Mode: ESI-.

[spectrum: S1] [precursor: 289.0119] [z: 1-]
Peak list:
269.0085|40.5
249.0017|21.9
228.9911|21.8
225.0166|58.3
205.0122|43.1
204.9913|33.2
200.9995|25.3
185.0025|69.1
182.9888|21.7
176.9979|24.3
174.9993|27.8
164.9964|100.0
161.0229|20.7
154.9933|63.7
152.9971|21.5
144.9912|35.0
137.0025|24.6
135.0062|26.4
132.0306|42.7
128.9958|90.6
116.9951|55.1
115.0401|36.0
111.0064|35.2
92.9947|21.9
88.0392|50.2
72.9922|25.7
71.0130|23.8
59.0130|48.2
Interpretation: Unassigned. The spectrum may be mixed. tR 5.4 min. CE 40.

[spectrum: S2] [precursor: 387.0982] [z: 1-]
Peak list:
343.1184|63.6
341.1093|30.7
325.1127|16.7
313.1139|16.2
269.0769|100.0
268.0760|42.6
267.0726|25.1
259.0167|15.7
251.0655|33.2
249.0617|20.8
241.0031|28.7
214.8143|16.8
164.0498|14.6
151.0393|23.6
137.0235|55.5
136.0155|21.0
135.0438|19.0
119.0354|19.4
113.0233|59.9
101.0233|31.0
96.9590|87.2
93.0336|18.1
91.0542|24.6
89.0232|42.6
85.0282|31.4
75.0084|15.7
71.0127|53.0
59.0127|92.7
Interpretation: Candidate ion formulas, none certain: C14H19N4O7S-, score 0.55. Under C14H19N4O7S-: main product ions: 341.1093 C13H17N4O7-, 325.1127 C13H17N4O6-, 313.1139 C12H17N4O6-, 269.0769 C11H13N2O6-, 267.0726 C10H11N4O5-, 259.0167 C12H7N2O3S-, 251.0655 C11H11N2O5-, 249.0617 C10H9N4O4-, 241.0031 C7H5N4O4S-, 151.0393 C8H7O3-, 137.0235 C7H5O3-, 135.0438 C8H7O2-, 119.0354 C5H3N4-, 113.0233 C5H5O3-, 101.0233 C4H5O3-, 96.9590 HO4S-, 93.0336 C6H5O-, 91.0542 C7H7-, 89.0232 C3H5O3-, 85.0282 C4H5O2-, 75.0084 C2H3O3-, 71.0127 C3H3O2-, 59.0127 C2H3O2-. The spectrum may be mixed. tR 5.5 min. CE 40.

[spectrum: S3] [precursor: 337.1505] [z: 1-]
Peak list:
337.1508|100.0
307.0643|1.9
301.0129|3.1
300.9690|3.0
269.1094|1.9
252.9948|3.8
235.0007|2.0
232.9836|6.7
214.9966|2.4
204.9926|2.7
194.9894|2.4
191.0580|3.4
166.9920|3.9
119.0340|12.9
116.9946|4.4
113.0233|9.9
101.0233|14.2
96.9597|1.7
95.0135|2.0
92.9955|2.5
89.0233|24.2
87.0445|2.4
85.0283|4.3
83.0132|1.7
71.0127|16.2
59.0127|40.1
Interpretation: No confident match or formula. tR 5.4 min. CE 40.

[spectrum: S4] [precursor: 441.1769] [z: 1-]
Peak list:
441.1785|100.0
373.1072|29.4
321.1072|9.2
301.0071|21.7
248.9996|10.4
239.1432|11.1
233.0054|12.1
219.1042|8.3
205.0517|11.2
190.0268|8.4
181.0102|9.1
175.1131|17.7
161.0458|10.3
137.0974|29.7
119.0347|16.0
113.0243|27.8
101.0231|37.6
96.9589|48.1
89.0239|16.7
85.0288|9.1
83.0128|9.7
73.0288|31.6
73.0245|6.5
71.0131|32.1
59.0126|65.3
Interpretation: No annotation. The spectrum may be mixed. tR 5.5 min. CE 40.

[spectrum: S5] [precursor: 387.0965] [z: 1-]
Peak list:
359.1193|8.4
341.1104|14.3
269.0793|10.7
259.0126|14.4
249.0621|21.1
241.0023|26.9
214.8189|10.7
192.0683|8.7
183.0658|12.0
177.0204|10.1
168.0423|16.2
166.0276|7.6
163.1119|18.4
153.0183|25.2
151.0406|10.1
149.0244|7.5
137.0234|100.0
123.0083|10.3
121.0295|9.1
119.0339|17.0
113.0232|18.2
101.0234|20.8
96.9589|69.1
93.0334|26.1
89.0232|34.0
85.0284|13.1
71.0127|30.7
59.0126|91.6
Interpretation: No annotation. The spectrum may be mixed. tR 5.5 min. CE 40.

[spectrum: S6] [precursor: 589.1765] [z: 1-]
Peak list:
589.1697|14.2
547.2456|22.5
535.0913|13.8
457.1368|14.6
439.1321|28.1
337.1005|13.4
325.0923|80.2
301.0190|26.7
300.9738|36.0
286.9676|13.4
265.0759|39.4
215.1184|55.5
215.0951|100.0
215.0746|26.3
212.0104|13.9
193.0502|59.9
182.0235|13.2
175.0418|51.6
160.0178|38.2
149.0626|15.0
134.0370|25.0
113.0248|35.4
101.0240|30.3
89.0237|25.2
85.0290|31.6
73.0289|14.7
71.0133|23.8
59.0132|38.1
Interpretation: C25H33O16-; most likely C25H34O16 as [M-H]-. No structure assigned. tR 5.5 min. CE 40.

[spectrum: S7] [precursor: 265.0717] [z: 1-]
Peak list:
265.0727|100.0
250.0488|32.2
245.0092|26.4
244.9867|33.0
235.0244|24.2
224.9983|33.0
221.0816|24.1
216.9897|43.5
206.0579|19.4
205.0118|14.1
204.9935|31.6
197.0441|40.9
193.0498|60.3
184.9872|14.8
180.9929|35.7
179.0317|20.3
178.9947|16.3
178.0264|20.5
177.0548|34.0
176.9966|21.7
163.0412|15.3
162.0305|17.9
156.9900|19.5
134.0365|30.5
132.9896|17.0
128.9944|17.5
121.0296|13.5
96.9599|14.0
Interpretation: Mass differences fit CO2 to 221.0816. The spectrum may be mixed. tR 5.4 min. CE 40.

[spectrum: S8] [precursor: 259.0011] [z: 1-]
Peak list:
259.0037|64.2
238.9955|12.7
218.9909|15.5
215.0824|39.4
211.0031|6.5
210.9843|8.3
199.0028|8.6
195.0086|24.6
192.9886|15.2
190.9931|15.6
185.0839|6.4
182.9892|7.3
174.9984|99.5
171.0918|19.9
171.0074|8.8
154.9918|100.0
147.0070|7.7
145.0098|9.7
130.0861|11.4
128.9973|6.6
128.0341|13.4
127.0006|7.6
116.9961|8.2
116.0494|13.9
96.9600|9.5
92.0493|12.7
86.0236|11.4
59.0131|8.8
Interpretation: Unknown. tR 5.4 min. CE 40.

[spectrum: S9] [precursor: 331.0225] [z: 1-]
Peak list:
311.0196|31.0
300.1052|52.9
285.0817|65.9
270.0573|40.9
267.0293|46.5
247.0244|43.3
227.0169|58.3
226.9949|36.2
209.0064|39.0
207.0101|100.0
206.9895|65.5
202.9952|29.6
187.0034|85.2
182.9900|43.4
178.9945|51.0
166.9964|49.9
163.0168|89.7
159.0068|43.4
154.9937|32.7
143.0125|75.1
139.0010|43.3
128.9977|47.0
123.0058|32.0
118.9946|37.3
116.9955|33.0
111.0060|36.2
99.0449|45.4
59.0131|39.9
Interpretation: Not annotated. The spectrum may be mixed. tR 5.4 min. CE 40.

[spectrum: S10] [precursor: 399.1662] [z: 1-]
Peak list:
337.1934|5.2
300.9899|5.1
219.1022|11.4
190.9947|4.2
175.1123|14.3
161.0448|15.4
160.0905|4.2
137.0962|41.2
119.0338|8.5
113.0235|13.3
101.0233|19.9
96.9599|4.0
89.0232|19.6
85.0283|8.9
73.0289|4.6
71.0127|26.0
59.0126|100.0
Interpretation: Mass differences fit C6H12O6 to 219.1022. tR 5.5 min. CE 40.

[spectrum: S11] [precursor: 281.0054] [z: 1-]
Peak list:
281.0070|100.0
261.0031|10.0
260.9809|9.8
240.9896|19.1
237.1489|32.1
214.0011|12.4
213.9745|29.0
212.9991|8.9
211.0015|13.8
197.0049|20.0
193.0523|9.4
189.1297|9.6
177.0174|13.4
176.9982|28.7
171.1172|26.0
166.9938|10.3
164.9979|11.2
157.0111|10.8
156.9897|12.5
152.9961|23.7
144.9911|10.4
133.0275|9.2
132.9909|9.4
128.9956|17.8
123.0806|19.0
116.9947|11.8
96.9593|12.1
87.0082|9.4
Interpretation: No confident match or formula. The spectrum may be mixed. tR 5.5 min. CE 40.

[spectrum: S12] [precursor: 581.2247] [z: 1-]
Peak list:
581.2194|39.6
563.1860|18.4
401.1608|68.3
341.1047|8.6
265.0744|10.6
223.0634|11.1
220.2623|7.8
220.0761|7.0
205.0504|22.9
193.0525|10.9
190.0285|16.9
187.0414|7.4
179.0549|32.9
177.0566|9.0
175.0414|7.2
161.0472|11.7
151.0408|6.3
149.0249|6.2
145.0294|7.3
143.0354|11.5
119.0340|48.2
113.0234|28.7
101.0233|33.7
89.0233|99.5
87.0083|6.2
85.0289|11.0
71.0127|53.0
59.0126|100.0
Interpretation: Best ion formula, uncertain: C28H37O13-. Another ion of the same compound would help confirm this. (p = 0.58). tR 5.5 min. CE 40.
Assigned peaks: 59.0126: C2H3O2- | 71.0127: C3H3O2- | 85.0289: C4H5O2- | 87.0083: C3H3O3- | 89.0233: C3H5O3- | 101.0233: C4H5O3- | 113.0234: C5H5O3- | 119.0340: C4H7O4- | 145.0294: C9H5O2- | 179.0549: C6H11O6- | 581.2194: C28H37O13- (precursor)

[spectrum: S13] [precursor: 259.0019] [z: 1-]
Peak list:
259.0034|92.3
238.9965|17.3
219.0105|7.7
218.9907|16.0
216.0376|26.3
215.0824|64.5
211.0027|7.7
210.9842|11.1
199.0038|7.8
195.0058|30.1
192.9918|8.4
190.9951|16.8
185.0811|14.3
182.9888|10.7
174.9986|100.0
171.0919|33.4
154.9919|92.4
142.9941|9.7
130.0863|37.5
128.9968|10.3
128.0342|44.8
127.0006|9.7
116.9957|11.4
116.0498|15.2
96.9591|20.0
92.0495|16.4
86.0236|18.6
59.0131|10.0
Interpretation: Best ion formula, uncertain: C6H4F7O3-. The selected precursor is its M+2 isotope peak. The spectrum may be mixed. tR 5.4 min. CE 40.

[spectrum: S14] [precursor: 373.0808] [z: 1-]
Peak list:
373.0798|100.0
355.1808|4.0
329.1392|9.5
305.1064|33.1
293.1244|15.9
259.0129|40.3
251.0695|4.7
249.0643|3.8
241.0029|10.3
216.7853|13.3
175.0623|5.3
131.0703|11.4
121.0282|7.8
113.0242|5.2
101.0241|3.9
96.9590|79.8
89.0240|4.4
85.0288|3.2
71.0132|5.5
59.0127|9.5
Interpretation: C12H21O11S-; most likely C12H22O11S as [M-H]-. No structure assigned. The spectrum may be mixed. tR 5.4 min. CE 40.

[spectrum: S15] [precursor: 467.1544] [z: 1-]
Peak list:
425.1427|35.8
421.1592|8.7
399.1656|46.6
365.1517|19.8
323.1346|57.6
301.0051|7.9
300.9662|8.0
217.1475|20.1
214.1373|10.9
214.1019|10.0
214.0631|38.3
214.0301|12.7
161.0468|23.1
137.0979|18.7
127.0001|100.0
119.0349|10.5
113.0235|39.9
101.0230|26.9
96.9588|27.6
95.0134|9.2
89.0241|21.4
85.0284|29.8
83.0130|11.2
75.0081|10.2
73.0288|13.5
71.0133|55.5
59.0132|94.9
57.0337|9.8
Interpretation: Probably not a sample metabolite as such: magnesium adduct ion, MgC18H32O10Cl-. (p = 0.51). tR 5.5 min. CE 40.

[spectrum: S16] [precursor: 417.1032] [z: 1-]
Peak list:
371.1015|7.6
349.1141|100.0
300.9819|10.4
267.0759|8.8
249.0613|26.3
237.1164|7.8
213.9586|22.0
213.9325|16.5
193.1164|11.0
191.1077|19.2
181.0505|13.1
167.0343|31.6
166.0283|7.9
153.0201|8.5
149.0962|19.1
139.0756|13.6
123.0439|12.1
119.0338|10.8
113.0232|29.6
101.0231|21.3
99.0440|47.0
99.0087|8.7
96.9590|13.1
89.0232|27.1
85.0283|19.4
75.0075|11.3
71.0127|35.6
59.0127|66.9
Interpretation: Composition C17H21O12-; not identified further. This scan alone may not settle the call. (p = 0.98) The spectrum may be mixed. tR 5.4 min. CE 40.
Assigned peaks: 59.0127: C2H3O2- | 71.0127: C3H3O2- | 75.0075: C2H3O3- | 85.0283: C4H5O2- | 89.0232: C3H5O3- | 99.0087: C4H3O3- | 99.0440: C5H7O2- | 101.0231: C4H5O3- | 113.0232: C5H5O3- | 119.0338: C4H7O4- | 123.0439: C7H7O2- | 139.0756: C8H11O2- | 149.0962: C10H13O- | 167.0343: C8H7O4- | 181.0505: C9H9O4-

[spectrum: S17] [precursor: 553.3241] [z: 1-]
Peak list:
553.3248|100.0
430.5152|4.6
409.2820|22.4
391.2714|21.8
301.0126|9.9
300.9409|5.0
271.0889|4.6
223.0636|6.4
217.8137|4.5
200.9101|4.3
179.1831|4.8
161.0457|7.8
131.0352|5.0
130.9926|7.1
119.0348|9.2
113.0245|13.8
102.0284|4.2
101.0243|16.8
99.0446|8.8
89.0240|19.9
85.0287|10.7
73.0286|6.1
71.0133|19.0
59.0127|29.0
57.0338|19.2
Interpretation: Not annotated. tR 5.5 min. CE 40.

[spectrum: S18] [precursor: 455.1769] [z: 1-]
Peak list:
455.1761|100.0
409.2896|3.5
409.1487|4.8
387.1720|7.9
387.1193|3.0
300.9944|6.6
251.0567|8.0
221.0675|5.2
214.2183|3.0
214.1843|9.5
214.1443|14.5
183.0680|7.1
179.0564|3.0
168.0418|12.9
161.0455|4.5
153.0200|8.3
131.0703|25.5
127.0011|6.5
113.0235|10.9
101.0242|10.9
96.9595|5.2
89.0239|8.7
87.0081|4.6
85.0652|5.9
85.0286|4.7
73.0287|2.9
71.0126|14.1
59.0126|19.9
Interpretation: Composition C18H31O13-; not identified further. This scan alone may not settle the call. (p = 0.96). tR 5.4 min. CE 40.
Assigned peaks: 59.0126: C2H3O2- | 71.0126: C3H3O2- | 73.0287: C3H5O2- | 85.0286: C4H5O2- | 85.0652: C5H9O- | 87.0081: C3H3O3- | 89.0239: C3H5O3- | 101.0242: C4H5O3- | 113.0235: C5H5O3- | 131.0703: C6H11O3- | 161.0455: C6H9O5- | 168.0418: C8H8O4-• | 455.1761: C18H31O13- (precursor)

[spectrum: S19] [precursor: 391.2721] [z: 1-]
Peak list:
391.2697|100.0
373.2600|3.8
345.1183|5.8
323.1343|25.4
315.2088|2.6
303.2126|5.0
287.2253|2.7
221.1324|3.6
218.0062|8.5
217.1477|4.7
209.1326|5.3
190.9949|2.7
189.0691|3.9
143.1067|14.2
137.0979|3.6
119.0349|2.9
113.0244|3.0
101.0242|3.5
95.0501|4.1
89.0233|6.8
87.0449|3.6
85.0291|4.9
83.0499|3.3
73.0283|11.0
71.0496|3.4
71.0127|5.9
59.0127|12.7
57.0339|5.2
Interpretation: No confident match or formula. The spectrum may be mixed. tR 5.5 min. CE 40.

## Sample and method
Sample origin: Triticum aestivum
Instrument: Thermo Q Exactive HF-X Orbitrap
Method: negative polarity, C18
Material: grain
Extract: 80% methanol
Strain: Zhoumai 22
Run details: chromatography: Reversed phase; Thermo Hypersil GOLD C18 (100 x 2.1mm, 1.9um); sample source: wheat grains
Data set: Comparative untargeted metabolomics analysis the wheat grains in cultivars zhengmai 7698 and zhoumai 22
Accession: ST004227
